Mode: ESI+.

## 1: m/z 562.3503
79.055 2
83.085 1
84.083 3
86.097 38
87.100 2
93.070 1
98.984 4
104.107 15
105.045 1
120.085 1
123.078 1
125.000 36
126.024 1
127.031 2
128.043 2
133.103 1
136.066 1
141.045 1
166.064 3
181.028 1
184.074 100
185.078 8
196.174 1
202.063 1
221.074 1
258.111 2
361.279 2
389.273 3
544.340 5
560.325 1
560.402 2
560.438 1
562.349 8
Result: Probably PC 20:2, C28H52NO8P, as [M+H]+. Estimated probability 0.79. It comes off at 3.2 min.
Peaks: 86.097 C5H12N+; 98.984 H4O4P+; 104.107 C5H14NO+; 125.000 C2H6O4P+; 544.340 C28H51NO7P+ loss of H2O; 562.349 precursor

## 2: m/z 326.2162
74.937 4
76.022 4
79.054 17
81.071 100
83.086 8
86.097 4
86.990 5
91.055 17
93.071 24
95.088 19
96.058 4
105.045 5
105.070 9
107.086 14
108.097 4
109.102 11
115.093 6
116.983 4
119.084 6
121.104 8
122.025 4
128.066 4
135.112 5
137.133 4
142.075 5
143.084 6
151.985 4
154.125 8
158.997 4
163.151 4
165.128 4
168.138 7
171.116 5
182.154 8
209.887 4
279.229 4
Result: Ion formula probably C18H32NO2S+. Estimated probability 0.58. It comes off at 3.2 min.
Peaks: 79.054 C6H7+; 81.071 C6H9+; 83.086 C6H11+; 86.990 C3H3OS+; 91.055 C7H7+; 93.071 C7H9+; 105.070 C8H9+; 107.086 C8H11+; 109.102 C8H13+; 122.025 C6H4NO2+; 137.133 C10H17+; 168.138 C10H18NO+; 171.116 C13H15+; 182.154 C11H20NO+

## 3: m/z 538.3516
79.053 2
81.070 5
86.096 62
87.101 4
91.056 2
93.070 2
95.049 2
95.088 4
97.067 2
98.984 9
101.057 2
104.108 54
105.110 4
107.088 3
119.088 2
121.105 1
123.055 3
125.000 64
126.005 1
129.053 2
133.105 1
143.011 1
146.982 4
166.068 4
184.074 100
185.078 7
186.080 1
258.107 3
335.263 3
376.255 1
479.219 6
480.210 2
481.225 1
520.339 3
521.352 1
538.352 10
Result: C26H53NO8P+; most likely C26H52NO8P as [M+H]+. No structure assigned. Likely class: Glycerophospholipids. Estimated probability 0.98. It comes off at 3.5 min.
Peaks: 81.070 C6H9+; 86.096 C5H12N+; 98.984 H4O4P+; 104.108 C5H14NO+; 125.000 C2H6O4P+; 538.352 precursor

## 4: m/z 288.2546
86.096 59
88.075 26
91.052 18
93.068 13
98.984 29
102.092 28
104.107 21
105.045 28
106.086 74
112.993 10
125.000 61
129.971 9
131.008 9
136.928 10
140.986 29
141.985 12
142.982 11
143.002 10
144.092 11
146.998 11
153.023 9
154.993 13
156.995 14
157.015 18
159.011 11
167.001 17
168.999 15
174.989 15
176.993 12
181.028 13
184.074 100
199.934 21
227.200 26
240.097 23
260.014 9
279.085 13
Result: Fragments with one fitting formula: 106.086 C4H12NO2+, 104.107 C5H14NO+, 88.075 C4H10NO+, 86.096 C5H12N+. It comes off at 3.5 min.

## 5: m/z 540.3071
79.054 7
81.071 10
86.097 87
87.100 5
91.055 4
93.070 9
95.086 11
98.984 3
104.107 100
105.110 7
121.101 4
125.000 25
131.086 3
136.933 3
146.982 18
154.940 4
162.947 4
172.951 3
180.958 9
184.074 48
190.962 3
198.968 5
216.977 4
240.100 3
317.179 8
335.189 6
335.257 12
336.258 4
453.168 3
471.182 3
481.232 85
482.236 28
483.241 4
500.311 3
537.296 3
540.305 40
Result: C26H48NNaO7P+; most likely C26H48NO7P as [M+Na]+. No structure assigned. Likely class: Glycerophospholipids. Estimated probability 0.92. It comes off at 3.5 min.
Peaks: 79.054 C6H7+; 81.071 C6H9+; 86.097 C5H12N+; 93.070 C7H9+; 95.086 C7H11+; 104.107 C5H14NO+; 146.982 C2H5NaO4P+; 154.940 CO7P+; 481.232 C23H39NaO7P+ loss of C3H9N; 540.305 precursor

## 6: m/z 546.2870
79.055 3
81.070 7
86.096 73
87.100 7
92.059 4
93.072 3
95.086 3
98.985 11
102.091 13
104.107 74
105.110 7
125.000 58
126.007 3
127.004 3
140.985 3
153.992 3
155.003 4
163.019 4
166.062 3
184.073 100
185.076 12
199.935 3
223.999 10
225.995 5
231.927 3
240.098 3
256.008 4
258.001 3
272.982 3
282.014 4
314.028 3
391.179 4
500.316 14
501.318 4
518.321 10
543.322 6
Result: Ranked ion formulas (unconfirmed): C23H49NO9PS+ 0.77. Top candidate: [M+H]+ of C23H48NO9PS. Assuming C23H49NO9PS+: assigned ions: 184.073 C5H15NO4P+, 125.000 C2H6O4P+, 104.107 C5H14NO+, 102.091 C5H12NO+, 98.985 H4O4P+, 86.096 C5H12N+, 81.070 C6H9+. It comes off at 3.6 min.

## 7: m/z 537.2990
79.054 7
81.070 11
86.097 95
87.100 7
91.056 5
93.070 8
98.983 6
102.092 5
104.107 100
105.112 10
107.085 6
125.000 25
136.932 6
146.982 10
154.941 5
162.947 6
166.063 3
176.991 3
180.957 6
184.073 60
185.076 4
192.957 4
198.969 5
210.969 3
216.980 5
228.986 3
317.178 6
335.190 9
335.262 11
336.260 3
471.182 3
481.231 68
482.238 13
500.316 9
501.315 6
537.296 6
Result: Fragments with one fitting formula: 104.107 C5H14NO+, 86.097 C5H12N+. It comes off at 3.6 min.

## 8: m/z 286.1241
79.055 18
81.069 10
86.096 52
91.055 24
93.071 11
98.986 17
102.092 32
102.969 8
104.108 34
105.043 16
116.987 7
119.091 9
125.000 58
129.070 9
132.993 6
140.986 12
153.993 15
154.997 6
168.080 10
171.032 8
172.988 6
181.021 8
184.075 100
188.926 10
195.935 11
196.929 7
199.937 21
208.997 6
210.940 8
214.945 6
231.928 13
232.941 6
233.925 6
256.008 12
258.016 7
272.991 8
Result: Fragments with one fitting formula: 104.108 C5H14NO+, 93.071 C7H9+, 86.096 C5H12N+, 79.055 C6H7+. It comes off at 3.6 min.

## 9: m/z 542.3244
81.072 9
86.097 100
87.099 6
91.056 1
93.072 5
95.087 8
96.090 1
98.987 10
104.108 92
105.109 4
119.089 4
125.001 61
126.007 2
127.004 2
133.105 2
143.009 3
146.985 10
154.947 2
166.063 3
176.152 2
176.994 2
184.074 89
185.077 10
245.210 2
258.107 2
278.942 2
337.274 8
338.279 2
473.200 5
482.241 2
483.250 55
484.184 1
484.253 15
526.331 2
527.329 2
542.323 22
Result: Mass differences fit C3H9N to 483.250. Fragments with one fitting formula: 104.108 C5H14NO+, 95.087 C7H11+, 86.097 C5H12N+, 81.072 C6H9+. It comes off at 3.8 min.

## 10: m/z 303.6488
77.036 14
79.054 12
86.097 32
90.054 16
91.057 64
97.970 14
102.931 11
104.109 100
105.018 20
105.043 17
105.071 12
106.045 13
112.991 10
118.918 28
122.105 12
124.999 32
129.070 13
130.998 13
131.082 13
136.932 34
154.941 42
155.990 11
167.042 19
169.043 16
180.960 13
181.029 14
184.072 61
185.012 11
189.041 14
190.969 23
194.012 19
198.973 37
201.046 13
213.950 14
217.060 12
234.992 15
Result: Fragments with one fitting formula: 90.054 C3H8NO2+, 86.097 C5H12N+. It comes off at 3.8 min.

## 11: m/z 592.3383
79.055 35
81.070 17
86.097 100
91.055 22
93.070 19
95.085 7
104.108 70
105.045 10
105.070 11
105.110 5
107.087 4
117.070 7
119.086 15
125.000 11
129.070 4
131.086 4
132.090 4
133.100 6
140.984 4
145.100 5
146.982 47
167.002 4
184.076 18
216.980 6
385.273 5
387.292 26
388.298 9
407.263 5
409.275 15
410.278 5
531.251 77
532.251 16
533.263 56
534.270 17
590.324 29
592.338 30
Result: C30H52NNaO7P+; most likely C30H52NO7P as [M+Na]+. No structure assigned. Likely class: Glycerophospholipids. Estimated probability 0.94. It comes off at 3.9 min.
Peaks: 79.055 C6H7+; 81.070 C6H9+; 86.097 C5H12N+; 91.055 C7H7+; 93.070 C7H9+; 104.108 C5H14NO+; 105.070 C8H9+; 107.087 C8H11+; 117.070 C9H9+; 119.086 C9H11+; 129.070 C10H9+; 131.086 C10H11+; 146.982 C2H5NaO4P+; 387.292 C25H39O3+; 407.263 C27H35O3+; 533.263 C27H43NaO7P+ loss of C3H9N; 592.338 precursor

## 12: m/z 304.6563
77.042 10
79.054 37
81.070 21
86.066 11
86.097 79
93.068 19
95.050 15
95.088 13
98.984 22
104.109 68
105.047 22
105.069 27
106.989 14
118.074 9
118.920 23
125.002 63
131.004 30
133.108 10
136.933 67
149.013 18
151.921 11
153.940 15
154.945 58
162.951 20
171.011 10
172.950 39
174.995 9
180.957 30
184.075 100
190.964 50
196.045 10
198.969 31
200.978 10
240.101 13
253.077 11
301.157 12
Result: Fragments with one fitting formula: 104.109 C5H14NO+, 86.097 C5H12N+. It comes off at 4.0 min.

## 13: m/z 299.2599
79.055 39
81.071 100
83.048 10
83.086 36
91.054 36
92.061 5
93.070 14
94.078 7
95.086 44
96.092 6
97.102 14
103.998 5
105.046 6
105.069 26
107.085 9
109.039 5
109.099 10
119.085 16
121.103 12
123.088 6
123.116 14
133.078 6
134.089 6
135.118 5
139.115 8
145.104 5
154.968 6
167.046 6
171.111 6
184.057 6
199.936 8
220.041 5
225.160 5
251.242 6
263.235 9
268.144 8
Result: Ion formula probably C18H35O3+. Estimated probability 0.83. It comes off at 4.3 min.
Peaks: 79.055 C6H7+; 81.071 C6H9+; 83.048 C5H7O+; 83.086 C6H11+; 91.054 C7H7+; 93.070 C7H9+; 95.086 C7H11+; 97.102 C7H13+; 105.069 C8H9+; 107.085 C8H11+; 119.085 C9H11+; 121.103 C9H13+; 123.116 C9H15+; 135.118 C10H15+; 263.235 C18H31O+ loss of 2 H2O

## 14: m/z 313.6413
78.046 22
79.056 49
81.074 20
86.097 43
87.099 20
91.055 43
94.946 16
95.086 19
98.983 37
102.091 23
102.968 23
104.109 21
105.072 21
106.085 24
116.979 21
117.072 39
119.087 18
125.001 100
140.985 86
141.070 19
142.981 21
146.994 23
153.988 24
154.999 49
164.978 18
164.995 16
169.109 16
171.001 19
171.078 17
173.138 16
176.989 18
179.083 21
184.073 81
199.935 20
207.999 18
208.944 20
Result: Fragments with one fitting formula: 106.085 C4H12NO2+, 104.109 C5H14NO+, 86.097 C5H12N+, 79.056 C6H7+. It comes off at 4.3 min.

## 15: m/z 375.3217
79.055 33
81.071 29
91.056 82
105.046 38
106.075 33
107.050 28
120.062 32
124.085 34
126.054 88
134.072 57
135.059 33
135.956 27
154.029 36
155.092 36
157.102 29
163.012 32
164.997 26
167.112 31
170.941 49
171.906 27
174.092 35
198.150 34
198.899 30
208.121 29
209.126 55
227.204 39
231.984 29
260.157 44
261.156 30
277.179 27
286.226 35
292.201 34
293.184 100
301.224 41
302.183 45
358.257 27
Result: Fragments with one fitting formula: 81.071 C6H9+. It comes off at 4.4 min.

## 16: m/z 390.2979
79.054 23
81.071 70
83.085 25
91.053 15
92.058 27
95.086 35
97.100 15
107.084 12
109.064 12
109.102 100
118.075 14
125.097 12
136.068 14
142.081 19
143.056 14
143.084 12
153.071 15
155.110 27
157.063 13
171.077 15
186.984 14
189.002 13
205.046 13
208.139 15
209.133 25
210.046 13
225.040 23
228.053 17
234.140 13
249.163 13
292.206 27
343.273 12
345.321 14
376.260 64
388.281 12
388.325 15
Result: Ion formula probably C24H40NO3+. This scan alone may not settle the call. Estimated probability 0.80. It comes off at 4.4 min.
Peaks: 79.054 C6H7+; 81.071 C6H9+; 83.085 C6H11+; 91.053 C7H7+; 95.086 C7H11+; 97.100 C7H13+; 107.084 C8H11+; 109.064 C7H9O+; 109.102 C8H13+; 125.097 C8H13O+; 143.084 C11H11+; 153.071 C12H9+; 157.063 C11H9O+; 209.133 C16H17+; 292.206 C21H26N+ loss of C3H14O3

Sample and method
Species: Mus musculus
Acquired on: maXis
Run details: material: footpad tissue
Data set: Molecular changes associated with cutaneous leishmaniasis
